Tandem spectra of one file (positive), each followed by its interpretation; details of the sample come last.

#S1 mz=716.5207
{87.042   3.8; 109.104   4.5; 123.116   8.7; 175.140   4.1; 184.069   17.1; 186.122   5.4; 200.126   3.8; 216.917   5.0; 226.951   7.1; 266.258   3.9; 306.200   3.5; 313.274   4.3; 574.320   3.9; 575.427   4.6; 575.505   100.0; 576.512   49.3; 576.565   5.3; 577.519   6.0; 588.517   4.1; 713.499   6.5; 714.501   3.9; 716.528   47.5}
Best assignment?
Ion formula probably C39H75NO8P+. Class: Glycerophospholipids. This scan alone may not settle the call. Elutes at 875 s.
Peaks: 313.274 C19H37O3+; 575.505 C37H67O4+; 576.512 C33H71NO4P+; 577.519 C37H69O4+; 716.528 C39H75NO8P+ (precursor)

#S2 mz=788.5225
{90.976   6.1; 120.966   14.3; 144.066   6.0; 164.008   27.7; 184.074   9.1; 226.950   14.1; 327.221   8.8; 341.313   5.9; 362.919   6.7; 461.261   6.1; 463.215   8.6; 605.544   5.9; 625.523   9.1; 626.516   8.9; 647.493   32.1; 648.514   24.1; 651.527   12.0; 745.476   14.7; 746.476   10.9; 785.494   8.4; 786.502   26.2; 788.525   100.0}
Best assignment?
Precursor loses C3H6 to 746.476. By mass alone: 144.066 C6H10NO3+. Elutes at 879 s.

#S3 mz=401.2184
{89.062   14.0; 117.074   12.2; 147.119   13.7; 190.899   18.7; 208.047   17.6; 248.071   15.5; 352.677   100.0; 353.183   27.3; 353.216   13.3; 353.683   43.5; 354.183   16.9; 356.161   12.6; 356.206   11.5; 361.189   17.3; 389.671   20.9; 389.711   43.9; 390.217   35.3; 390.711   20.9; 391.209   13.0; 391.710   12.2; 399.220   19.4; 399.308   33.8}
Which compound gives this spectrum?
Precursor loses C2H7N to 356.161, CH4S to 353.216. Elutes at 859 s.

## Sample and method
Species: Mus musculus
Instrument: Bruker impact HD (Q-TOF)
Preparation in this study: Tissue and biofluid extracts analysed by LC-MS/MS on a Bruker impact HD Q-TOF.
Run details: material: maternal small intestine; time: embryonic day 17.5; treatment: saline (vehicle control)
Data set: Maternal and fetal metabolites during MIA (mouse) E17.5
